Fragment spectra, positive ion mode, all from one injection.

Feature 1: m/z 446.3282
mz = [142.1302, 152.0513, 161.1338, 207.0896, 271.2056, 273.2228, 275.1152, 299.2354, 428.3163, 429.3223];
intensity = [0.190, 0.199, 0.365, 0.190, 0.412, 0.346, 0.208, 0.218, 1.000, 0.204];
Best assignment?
Ion formula C27H44NO4+; adduct and structure open. A better scan would help confirm this. RT = 180 s

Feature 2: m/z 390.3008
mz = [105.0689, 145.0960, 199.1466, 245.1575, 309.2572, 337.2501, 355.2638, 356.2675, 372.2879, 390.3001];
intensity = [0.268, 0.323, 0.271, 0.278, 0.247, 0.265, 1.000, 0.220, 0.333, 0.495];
assignment = ["C8H9+", "", "C15H19+", "", "C23H33+ (loss of CH7NO3)", "C24H33O+ (loss of 2 H2O + NH3)", "C24H35O2+ (loss of H2O + NH3)", "", "C24H38NO2+ (loss of H2O)", "C24H40NO3+ (precursor)"]
Identity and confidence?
Ion formula probably C24H40NO3+. (p = 0.83). RT = 181 s

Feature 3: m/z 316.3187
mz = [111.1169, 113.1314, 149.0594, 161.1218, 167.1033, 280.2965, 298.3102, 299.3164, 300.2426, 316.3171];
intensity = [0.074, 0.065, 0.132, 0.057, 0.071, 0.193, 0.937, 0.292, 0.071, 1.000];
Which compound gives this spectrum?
Neutral losses: 2 H2O to 280.2965. Ranked ion formulas (unconfirmed): C19H42NO2+ (score 0.70, explains 40%). The first would be C19H41NO2 as [M+H]+. Assuming C19H42NO2+: assigned ions: 298.3102 C19H40NO+, 113.1314 C8H17+, 111.1169 C8H15+. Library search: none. RT = 288 s

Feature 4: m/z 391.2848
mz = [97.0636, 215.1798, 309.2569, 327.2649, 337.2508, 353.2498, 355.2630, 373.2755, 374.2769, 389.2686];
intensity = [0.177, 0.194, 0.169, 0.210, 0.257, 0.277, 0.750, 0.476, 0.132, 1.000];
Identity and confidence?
Ion formula C24H39O4+; adduct and structure open. A better scan would help confirm this. RT = 223 s

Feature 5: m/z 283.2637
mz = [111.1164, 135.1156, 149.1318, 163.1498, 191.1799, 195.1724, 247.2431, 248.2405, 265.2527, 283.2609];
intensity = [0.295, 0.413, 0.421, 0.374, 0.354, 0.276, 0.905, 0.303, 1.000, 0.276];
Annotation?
Ion formula C18H35O2+; adduct and structure open. A better scan would help confirm this. RT = 324 s

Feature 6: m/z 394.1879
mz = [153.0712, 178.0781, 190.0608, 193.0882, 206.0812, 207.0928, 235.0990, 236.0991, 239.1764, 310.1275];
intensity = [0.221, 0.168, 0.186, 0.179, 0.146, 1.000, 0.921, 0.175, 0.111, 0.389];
assignment = ["", "C14H10+•", "C9H8N3O2+", "C14H11N+•", "C11H12NO3+", "", "C16H13NO+•", "", "", "C16H16N5O2+ (loss of C5H8O)"]
What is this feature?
Ion formula probably C21H24N5O3+. (p = 0.65). RT = 204 s.
Candidates for C21H23N5O3 [M+H]+, with the chance of each: CCCCC(=O)N(CC(=O)O)Cc1ccc(-c2ccccc2-c2nn[nH]n2)cc1: 0.21; CCCC(=O)N(Cc1ccc(-c2ccccc2-c2nn[nH]n2)cc1)C(C)C(=O)O: 0.11; CC(=O)N(Cc1ccc(-c2ccccc2-c2nn[nH]n2)cc1)C(C(=O)O)C(C)C: 0.11; CCCC(=O)N(Cc1ccc(-c2ccccc2)c(-c2nn[nH]n2)c1)C(C)C(=O)O: 0.08; something else: 0.49

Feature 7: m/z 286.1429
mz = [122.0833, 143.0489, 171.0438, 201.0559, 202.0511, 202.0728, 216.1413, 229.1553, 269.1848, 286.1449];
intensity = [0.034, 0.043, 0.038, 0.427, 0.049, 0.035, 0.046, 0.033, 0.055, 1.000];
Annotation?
Ranked ion formulas (unconfirmed): C17H20NO3+ (score 0.22, explains 29%). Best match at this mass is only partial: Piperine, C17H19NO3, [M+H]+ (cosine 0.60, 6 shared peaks). RT = 228 s

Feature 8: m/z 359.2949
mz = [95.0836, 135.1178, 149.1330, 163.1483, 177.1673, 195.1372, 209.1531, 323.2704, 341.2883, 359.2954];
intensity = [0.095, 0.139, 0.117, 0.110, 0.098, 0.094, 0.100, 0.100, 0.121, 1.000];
assignment = ["", "", "", "C12H19+", "", "C12H19O2+", "C13H21O2+", "C24H35+ (loss of 2 H2O)", "", "C24H39O2+ (precursor)"]
What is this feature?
[M+H-H2O]+ of C24H40O3; best candidate, uncertain: Lithocholic acid, CC(CCC(=O)O)C1CCC2C3CCC4CC(O)CCC4(C)C3CCC12C. (p = 0.52). RT = 303 s.
Candidates for C24H40O3 [M+H-H2O]+, with the chance of each: Lithocholic acid, CC(CCC(=O)O)C1CCC2C3CCC4CC(O)CCC4(C)C3CCC12C: 0.52; CC(CCC(=O)O)C1CCC2C3CCC4(O)CCCCC4(C)C3CCC12C: 0.04; CC(CCC(=O)O)C1CCC2C3CCC4CCCC(O)C4(C)C3CCC12C: 0.04; something else: 0.40

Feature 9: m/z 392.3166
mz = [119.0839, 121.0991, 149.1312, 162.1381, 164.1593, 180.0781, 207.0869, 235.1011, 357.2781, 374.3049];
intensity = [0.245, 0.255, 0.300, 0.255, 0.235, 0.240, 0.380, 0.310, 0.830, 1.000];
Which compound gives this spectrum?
Ion formula probably C24H42NO3+. A better scan would help confirm this. RT = 193 s

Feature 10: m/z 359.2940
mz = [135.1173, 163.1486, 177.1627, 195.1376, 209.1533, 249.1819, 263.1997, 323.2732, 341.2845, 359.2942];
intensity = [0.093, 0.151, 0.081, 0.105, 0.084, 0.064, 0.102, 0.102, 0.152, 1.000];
assignment = ["C10H15+", "C12H19+", "C13H21+", "C12H19O2+", "C13H21O2+", "", "C17H27O2+ (loss of C7H12)", "C24H35+ (loss of 2 H2O)", "C24H37O+ (loss of H2O)", "C24H39O2+ (precursor)"]
Best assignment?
[M+H-H2O]+ of C24H40O3; best candidate, uncertain: Lithocholic acid, CC(CCC(=O)O)C1CCC2C3CCC4CC(O)CCC4(C)C3CCC12C. Likely class: Steroids and steroid derivatives. (p = 0.50). RT = 304 s.
Candidates for C24H40O3 [M+H-H2O]+, with the chance of each: Lithocholic acid, CC(CCC(=O)O)C1CCC2C3CCC4CC(O)CCC4(C)C3CCC12C: 0.50; CC(CCC(=O)O)C1CCC2C3CCC4(O)CCCCC4(C)C3CCC12C: 0.04; CC(CCC(=O)O)C1CCC2C3CCC4CCCC(O)C4(C)C3CCC12C: 0.04; something else: 0.42

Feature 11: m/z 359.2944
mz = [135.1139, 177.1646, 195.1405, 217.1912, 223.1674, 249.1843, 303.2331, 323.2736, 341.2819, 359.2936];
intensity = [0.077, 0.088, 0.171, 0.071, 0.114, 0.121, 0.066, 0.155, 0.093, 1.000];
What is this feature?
Ion formula C24H39O2+; adduct and structure open. RT = 312 s

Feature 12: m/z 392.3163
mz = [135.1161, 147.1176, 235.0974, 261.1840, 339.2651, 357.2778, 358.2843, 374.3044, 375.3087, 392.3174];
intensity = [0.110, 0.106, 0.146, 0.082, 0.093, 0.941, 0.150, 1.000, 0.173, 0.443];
assignment = ["C10H15+", "", "", "C17H25O2+", "C24H35O+ (loss of 2 H2O + NH3)", "C24H37O2+ (loss of H2O + NH3)", "C24H38O2+•", "C24H40NO2+ (loss of H2O)", "", "C24H42NO3+ (precursor)"]
Which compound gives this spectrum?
Tentatively CC(CCC(=O)O)C1CCC2C3C(O)CC4CC(N)CCC4(C)C3CCC12C or a related isomer (C24H41NO3, [M+H]+). Likely class: Steroids and steroid derivatives. (p = 0.50). RT = 191 s.
Candidates for C24H41NO3 [M+H]+, with the chance of each: CC(CCC(=O)O)C1CCC2C3C(O)CC4CC(N)CCC4(C)C3CCC12C: 0.11; CC(CCC(=O)O)C1CCC2C3CCC4CC(N)CCC4(C)C3CC(O)C12C: 0.08; something else: 0.81

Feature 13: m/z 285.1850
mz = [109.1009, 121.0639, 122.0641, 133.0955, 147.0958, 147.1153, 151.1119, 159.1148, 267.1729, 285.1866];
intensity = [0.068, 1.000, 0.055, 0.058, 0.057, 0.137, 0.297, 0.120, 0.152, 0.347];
assignment = ["C8H13+", "C8H9O+", "", "", "", "C11H15+", "C10H15O+", "", "C19H23O+ (loss of H2O)", "C19H25O2+ (precursor)"]
What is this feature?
Ion formula probably C19H25O2+. A better scan would help confirm this. (p = 0.86). RT = 203 s.
Candidates, with the chance of each: Androsta-1,4-Dien-3,17-Dione, CC12C=CC(=O)C=C1CCC1C2CCC2(C)C(=O)CCC12 as [M+H]+: 0.21; CC12C=CC(=O)C=C1CCC1C2CCC2(C)C(O)CCC12O as [M+H-H2O]+: 0.03; something else: 0.76

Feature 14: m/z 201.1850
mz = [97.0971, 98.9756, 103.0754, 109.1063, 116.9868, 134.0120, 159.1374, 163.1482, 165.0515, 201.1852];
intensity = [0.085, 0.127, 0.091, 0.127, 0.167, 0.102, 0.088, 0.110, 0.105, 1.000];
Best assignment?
Ion formula probably C12H25O2+. RT = 309 s

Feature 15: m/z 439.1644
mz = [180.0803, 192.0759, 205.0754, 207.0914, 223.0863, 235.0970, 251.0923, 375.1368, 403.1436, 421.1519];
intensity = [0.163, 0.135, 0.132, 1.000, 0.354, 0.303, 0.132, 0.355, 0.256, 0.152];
assignment = ["C13H10N+", "C9H10N3O2+", "C14H9N2+", "", "", "C14H11N4+", "", "", "C22H20ClN6+ (loss of 2 H2O)", "C22H22ClN6O+ (loss of H2O)"]
Best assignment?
C22H24ClN6O2+; most likely C22H23ClN6O2 as [M+H]+. No structure assigned. (p = 0.94). RT = 179 s.
Candidates for C22H23ClN6O2 [M+H]+, with the chance of each: CC(O)CCc1nc(Cl)c(CO)n1Cc1ccc(-c2ccccc2-c2nn[nH]n2)cc1: 0.19; CCCC(O)c1nc(Cl)c(CO)n1Cc1ccc(-c2ccccc2-c2nn[nH]n2)cc1: 0.15; something else: 0.66

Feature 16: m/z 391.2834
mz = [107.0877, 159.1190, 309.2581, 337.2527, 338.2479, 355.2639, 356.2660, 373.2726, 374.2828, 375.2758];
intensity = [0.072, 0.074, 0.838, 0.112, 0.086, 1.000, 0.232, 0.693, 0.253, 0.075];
assignment = ["", "", "C23H33+ (loss of CH6O4)", "C24H33O+ (loss of 3 H2O)", "", "C24H35O2+ (loss of 2 H2O)", "", "C24H37O3+ (loss of H2O)", "", ""]
Annotation?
Ion formula C24H39O4+; adduct and structure open. Likely class: Steroids and steroid derivatives. A better scan would help confirm this. (p = 0.98). RT = 233 s

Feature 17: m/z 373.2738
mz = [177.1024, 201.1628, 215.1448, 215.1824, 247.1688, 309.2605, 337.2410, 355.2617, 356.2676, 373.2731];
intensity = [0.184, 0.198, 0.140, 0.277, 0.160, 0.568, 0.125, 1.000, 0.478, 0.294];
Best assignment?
Ion formula C24H37O3+; adduct and structure open. RT = 334 s

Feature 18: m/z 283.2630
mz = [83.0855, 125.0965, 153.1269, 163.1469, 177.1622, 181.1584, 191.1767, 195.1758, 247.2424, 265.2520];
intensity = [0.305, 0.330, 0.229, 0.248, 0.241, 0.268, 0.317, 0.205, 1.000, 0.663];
assignment = ["C6H11+", "C8H13O+", "C10H17O+", "", "", "C12H21O+", "", "", "C18H31+ (loss of 2 H2O)", "C18H33O+ (loss of H2O)"]
What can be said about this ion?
Ion formula C18H35O2+; adduct and structure open. A better scan would help confirm this. (p = 0.98). RT = 327 s

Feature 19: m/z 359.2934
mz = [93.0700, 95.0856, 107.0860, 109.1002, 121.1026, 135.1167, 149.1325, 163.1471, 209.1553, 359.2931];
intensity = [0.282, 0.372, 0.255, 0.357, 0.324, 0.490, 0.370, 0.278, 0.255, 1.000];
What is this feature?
Ion formula C24H39O2+; adduct and structure open. RT = 310 s

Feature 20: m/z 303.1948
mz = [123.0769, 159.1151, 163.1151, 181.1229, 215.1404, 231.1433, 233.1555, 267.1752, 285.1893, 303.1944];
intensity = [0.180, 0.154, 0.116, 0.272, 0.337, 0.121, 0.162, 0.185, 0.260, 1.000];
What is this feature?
Ion formula C19H27O3+; adduct and structure open. A better scan would help confirm this. RT = 184 s

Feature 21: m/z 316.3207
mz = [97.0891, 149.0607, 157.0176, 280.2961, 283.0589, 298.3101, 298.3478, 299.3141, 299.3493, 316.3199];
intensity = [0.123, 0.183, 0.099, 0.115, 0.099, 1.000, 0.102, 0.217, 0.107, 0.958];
assignment = ["", "", "", "", "", "C19H40NO+ (loss of H2O)", "", "", "", "C19H42NO2+ (precursor)"]
What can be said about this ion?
C19H42NO2+; most likely C19H41NO2 as [M+H]+. No structure assigned. (p = 0.75). RT = 289 s

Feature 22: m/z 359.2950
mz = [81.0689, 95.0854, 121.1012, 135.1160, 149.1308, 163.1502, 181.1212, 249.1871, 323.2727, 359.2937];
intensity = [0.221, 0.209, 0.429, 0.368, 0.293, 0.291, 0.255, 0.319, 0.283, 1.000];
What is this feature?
Likely Lithocholic acid, CC(CCC(=O)O)C1CCC2C3CCC4CC(O)CCC4(C)C3CCC12C or a close isomer (C24H40O3, [M+H-H2O]+). RT = 303 s

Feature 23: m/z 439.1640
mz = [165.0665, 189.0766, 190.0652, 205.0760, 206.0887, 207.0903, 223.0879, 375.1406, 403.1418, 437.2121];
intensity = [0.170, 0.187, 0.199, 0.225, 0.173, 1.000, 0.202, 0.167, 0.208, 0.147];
assignment = ["C7H14ClO2+", "C9H9N4O+", "C14H8N+", "", "", "C14H11N2+", "C13H16ClO+", "", "C22H20ClN6+ (loss of 2 H2O)", ""]
What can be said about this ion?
C22H24ClN6O2+; most likely C22H23ClN6O2 as [M+H]+. No structure assigned. (p = 0.74). RT = 182 s.
Candidates for C22H23ClN6O2 [M+H]+, with the chance of each: CCCC(O)c1nc(Cl)c(CO)n1Cc1ccc(-c2ccccc2-c2nn[nH]n2)cc1: 0.30; CCCCc1nc(Cl)c(C(O)O)n1Cc1ccc(-c2ccccc2-c2nn[nH]n2)cc1: 0.12; CC(O)CCc1nc(Cl)c(CO)n1Cc1ccc(-c2ccccc2-c2nn[nH]n2)cc1: 0.09; something else: 0.49

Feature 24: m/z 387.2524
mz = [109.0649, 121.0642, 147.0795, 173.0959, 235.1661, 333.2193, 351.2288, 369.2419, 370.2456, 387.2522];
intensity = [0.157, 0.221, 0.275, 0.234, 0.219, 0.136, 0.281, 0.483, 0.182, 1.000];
assignment = ["C7H9O+", "C8H9O+", "C10H11O+", "C12H13O+", "", "C24H29O+ (loss of 3 H2O)", "C24H31O2+ (loss of 2 H2O)", "C24H33O3+ (loss of H2O)", "", "C24H35O4+ (precursor)"]
What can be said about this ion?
C24H35O4+; most likely C24H34O4 as [M+H]+. No structure assigned. Likely class: Steroids and steroid derivatives. (p = 0.88). RT = 213 s.
Candidates for C24H34O4 [M+H]+, with the chance of each: 7alpha-Hydroxy-3-oxochola-1,4-dien-24-oic Acid, CC(CCC(=O)O)C1CCC2C3C(O)CC4=CC(=O)C=CC4(C)C3CCC12C: 0.19; CC(CCC(=O)O)C1CCC2C3CC(O)C4=CC(=O)C=CC4(C)C3CCC12C: 0.09; 12alpha-Hydroxy-3-oxochola-1,4-dien-24-oic Acid, CC(CCC(=O)O)C1CCC2C3CCC4=CC(=O)C=CC4(C)C3CC(O)C12C: 0.05; something else: 0.67

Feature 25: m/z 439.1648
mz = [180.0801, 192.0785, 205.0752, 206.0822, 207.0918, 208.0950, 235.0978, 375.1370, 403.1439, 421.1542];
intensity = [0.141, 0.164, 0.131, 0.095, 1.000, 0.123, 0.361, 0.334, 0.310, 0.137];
assignment = ["C13H10N+", "C8H15ClNO2+", "C14H9N2+", "", "", "", "", "", "C22H20ClN6+ (loss of 2 H2O)", "C22H22ClN6O+ (loss of H2O)"]
Annotation?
C22H24ClN6O2+; most likely C22H23ClN6O2 as [M+H]+. No structure assigned. (p = 0.96). RT = 180 s.
Candidates for C22H23ClN6O2 [M+H]+, with the chance of each: CC(O)CCc1nc(Cl)c(CO)n1Cc1ccc(-c2ccccc2-c2nn[nH]n2)cc1: 0.19; CCCC(O)c1nc(Cl)c(CO)n1Cc1ccc(-c2ccccc2-c2nn[nH]n2)cc1: 0.15; something else: 0.66

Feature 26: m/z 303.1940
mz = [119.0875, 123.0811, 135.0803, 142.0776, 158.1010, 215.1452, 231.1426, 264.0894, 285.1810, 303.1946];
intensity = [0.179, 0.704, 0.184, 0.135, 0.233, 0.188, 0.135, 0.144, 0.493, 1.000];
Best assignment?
Ion formula probably C19H27O3+. RT = 182 s

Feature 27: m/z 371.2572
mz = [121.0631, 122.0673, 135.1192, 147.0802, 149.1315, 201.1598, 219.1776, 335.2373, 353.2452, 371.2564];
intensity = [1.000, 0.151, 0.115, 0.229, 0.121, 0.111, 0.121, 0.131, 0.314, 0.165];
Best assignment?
Ion formula probably C24H35O3+. A better scan would help confirm this. Much of the strong signal is not assigned to this ion. RT = 270 s

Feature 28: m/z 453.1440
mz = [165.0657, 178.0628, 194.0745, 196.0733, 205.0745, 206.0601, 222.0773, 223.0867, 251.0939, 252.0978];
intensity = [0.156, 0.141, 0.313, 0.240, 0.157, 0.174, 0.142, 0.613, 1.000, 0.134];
assignment = ["C8H9N2O2+", "C7H13ClNO2+", "", "", "C14H9N2+", "C14H8NO+", "", "", "C13H16ClN2O+", ""]
What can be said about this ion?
Tentatively CCCCc1nc(Cl)c(C(=O)O)n1Cc1ccc(-c2ccc(O)cc2-c2nn[nH]n2)cc1 or a related isomer (C22H21ClN6O3, [M+H]+). Likely class: Benzene and substituted derivatives. (p = 0.52). RT = 191 s.
Candidates for C22H21ClN6O3 [M+H]+, with the chance of each: CCCCc1nc(Cl)c(C(=O)O)n1Cc1ccc(-c2ccccc2-c2nn[nH]n2)c(O)c1 (in silico): 0.09; CCCCc1nc(Cl)c(C(=O)O)n1Cc1ccc(-c2ccc(O)cc2-c2nn[nH]n2)cc1: 0.08; CCCCc1nc(Cl)c(C(=O)O)n1Cc1ccc(-c2cc(O)ccc2-c2nn[nH]n2)cc1 (in silico): 0.04; something else: 0.79

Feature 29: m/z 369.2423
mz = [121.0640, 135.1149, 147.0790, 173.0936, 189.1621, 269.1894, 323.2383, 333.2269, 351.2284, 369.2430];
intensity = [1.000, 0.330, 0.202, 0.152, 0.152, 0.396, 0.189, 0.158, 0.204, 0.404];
assignment = ["C8H9O+", "", "C10H11O+", "", "C14H21+", "C19H25O+", "", "", "C24H31O2+ (loss of H2O)", "C24H33O3+ (precursor)"]
Annotation?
[M+H]+ of C24H32O3; best candidate, uncertain: CC(C=CC(=O)O)C1CCC2C3CCC4=CC(=O)C=CC4(C)C3CCC12C. A better scan would help confirm this. (p = 0.66). RT = 261 s.
Candidates for C24H32O3 [M+H]+, with the chance of each: CC(C=CC(=O)O)C1CCC2C3CCC4=CC(=O)C=CC4(C)C3CCC12C: 0.66; something else: 0.34

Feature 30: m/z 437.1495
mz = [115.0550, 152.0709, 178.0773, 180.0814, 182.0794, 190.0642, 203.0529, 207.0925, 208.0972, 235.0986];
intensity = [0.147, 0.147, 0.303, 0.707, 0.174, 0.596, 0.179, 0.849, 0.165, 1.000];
assignment = ["", "C8H10NO2+", "C14H10+•", "", "", "C14H8N+", "", "C13H16Cl+", "", "C13H16ClN2+"]
Best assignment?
Likely Losartan carboxylic acid, CCCCc1nc(Cl)c(C(=O)O)n1Cc1ccc(-c2ccccc2-c2nn[nH]n2)cc1 (C22H21ClN6O2, [M+H]+). (p = 0.79). RT = 209 s.
Candidates for C22H21ClN6O2 [M+H]+, with the chance of each: Losartan carboxylic acid, CCCCc1nc(Cl)c(C(=O)O)n1Cc1ccc(-c2ccccc2-c2nn[nH]n2)cc1: 0.79; something else: 0.21

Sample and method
Sample origin: Homo sapiens
Mass spectrometer: maXis
Study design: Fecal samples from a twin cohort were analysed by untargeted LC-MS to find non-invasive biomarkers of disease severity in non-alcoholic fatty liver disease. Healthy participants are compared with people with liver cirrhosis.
Sample: clinical group: healthy; extract: methanol-water (1:1); material: feces; method: reverse phase C18, ESI positive, maXis II
Title: twin study
